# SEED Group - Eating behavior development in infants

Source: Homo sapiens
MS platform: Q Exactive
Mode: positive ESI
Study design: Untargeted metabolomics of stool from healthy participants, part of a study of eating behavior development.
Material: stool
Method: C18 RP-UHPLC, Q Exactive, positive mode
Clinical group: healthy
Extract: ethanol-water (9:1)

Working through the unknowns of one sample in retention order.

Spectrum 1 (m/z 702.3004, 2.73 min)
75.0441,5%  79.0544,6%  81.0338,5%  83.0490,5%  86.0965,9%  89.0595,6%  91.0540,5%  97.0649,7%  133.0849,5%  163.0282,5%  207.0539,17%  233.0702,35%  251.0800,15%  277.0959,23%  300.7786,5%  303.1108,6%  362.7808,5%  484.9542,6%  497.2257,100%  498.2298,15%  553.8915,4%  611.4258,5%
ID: Fragments with one fitting formula: 97.0649 C6H9O+, 86.0965 C5H12N+, 79.0544 C6H7+. Candidate ion formulas, none certain: C29H54NO14P2+ (score 0.10, explains 86%).

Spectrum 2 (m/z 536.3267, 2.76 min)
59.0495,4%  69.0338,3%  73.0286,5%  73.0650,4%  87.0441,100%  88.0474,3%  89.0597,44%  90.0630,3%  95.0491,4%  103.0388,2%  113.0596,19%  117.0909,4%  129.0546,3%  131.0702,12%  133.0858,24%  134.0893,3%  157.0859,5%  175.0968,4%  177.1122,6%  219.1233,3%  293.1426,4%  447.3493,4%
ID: C22H50NO13+; most likely C22H46O13 as [M+NH4]+. No structure assigned. Class: Organooxygen compounds. Estimated probability 0.83.

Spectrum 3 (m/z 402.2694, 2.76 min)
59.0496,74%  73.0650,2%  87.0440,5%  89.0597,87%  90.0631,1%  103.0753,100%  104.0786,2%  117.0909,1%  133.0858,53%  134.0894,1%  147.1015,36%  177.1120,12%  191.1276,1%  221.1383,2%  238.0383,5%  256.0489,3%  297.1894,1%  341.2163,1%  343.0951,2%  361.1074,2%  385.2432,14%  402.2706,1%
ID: Precursor loses NH3 to 385.2432. [M+NH4]+ of C17H36O9; best candidate, uncertain: COCCOCCOCCOCCOCCOCCOCCOCCO. Class: Organooxygen compounds. Estimated probability 0.70.
Chance of each structure for C17H36O9 [M+NH4]+: COCCOCCOCCOCCOCCOCCOCCOCCO: 70%; not listed: 30%

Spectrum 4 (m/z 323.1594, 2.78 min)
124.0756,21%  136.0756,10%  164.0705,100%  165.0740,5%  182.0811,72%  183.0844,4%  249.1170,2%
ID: Best ion formula, uncertain: C16H23N2O5+. Estimated probability 0.51.

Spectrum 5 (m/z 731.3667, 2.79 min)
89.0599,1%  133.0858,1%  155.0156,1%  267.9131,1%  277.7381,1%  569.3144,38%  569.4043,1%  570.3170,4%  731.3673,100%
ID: Precursor loses C6H10O5 to 569.3144. C30H60NaO18+; most likely C30H60O18 as [M+Na]+. No structure assigned. Estimated probability 0.76.
Chance of each structure for C30H60O18 [M+Na]+: OCCOCCOCCOCCOCCOCCOCCOCCOCCOCCOCCOCCOC1OC(CO)C(O)C(O)C1O (in silico): 16%; not listed: 84%

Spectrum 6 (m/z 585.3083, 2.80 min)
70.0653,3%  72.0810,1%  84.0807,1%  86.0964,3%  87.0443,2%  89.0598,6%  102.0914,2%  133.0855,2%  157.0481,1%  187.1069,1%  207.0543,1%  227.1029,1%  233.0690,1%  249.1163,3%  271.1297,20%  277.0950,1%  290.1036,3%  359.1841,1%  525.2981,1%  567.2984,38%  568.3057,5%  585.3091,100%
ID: Precursor loses H2O to 567.2984. Best ion formula, uncertain: C24H50NaO14+. Class: Organooxygen compounds. This ion alone may not settle the call. Estimated probability 0.69.

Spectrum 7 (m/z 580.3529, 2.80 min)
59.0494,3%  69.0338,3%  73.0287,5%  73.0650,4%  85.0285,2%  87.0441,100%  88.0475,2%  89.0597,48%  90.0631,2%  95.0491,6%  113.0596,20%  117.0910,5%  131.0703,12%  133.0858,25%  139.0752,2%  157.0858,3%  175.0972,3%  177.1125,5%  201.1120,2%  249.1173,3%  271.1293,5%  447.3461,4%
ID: Best ion formula, uncertain: C24H54NO14+. Class: Organooxygen compounds. Estimated probability 0.66.
Chance of each structure for C24H50O14 [M+NH4]+: OCCOCCOCCOCCOCCOCCOCCOCCOCCOCCOCCOCCOO: 20%; OCCOCCOCCOCCOCCOCCOOCCOCCOCCOCCOCCOCCO: 4%; not listed: 76%

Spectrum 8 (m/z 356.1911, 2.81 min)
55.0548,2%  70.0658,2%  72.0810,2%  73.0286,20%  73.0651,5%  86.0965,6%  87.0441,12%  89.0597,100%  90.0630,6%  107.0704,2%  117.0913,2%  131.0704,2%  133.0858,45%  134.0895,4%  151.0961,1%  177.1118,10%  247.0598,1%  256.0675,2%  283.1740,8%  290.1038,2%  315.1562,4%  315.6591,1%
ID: Best ion formula, uncertain: C14H30NO9+. Estimated probability 0.71.
Chance of each structure for C14H26O9 [M+NH4]+: O=C(O)CCOCCOCCOCCOCCOCCC(=O)O: 37%; O=COCCOCCOCCOCCOCCOCCOC=O (in silico): 5%; not listed: 58%

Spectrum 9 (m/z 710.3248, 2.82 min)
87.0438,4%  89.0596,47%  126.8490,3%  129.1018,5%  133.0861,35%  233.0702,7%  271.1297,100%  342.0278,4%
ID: Fragments with one fitting formula: 89.0596 C4H9O2+.

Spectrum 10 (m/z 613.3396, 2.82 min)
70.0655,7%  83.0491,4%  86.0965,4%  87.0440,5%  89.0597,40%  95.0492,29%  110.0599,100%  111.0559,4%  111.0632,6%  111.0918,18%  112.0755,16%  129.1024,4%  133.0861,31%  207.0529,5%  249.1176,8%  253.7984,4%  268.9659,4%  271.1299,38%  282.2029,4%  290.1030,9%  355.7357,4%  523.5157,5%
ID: Best ion formula, uncertain: C26H54NaO14+. This ion alone may not settle the call. Estimated probability 0.80.

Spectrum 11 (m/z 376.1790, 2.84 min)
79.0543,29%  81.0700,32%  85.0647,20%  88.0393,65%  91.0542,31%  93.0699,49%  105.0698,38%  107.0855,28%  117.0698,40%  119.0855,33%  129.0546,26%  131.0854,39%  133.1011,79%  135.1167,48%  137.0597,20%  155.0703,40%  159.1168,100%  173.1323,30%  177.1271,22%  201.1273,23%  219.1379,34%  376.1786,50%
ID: Best ion formula, uncertain: C17H30NO6S+. Estimated probability 0.78.

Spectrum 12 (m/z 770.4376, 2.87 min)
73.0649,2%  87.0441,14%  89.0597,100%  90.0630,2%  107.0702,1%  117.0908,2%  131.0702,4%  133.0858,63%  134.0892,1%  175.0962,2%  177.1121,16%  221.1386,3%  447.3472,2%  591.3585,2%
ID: Fragments with one fitting formula: 89.0597 C4H9O2+, 87.0441 C4H7O2+.

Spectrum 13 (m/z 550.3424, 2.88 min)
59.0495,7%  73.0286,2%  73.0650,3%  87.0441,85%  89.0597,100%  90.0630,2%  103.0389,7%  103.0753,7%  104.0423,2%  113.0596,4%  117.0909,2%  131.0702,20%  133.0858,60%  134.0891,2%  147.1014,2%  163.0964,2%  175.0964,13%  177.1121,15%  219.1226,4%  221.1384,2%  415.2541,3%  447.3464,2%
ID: C23H52NO13+; most likely C23H48O13 as [M+NH4]+. No structure assigned. Estimated probability 0.88.

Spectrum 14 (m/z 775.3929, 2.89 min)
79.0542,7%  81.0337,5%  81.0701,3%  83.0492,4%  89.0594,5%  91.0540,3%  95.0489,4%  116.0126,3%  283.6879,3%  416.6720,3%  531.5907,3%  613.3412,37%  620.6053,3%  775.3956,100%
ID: Precursor loses C6H10O5 to 613.3412. Fragments with one fitting formula: 89.0594 C4H9O2+, 81.0337 C5H5O+, 79.0542 C6H7+.

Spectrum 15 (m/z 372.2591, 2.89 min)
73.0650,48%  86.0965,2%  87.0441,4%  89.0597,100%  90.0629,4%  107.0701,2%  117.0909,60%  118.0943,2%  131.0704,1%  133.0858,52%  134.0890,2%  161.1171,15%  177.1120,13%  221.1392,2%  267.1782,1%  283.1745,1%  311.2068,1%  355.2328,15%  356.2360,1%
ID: Precursor loses NH3 to 355.2328. [M+NH4]+ of C16H34O8, probably CCOCCOCCOCCOCCOCCOCCOCCO. Class: Organooxygen compounds. Estimated probability 0.73.
Chance of each structure for C16H34O8 [M+NH4]+: CCOCCOCCOCCOCCOCCOCCOCCO: 73%; not listed: 27%
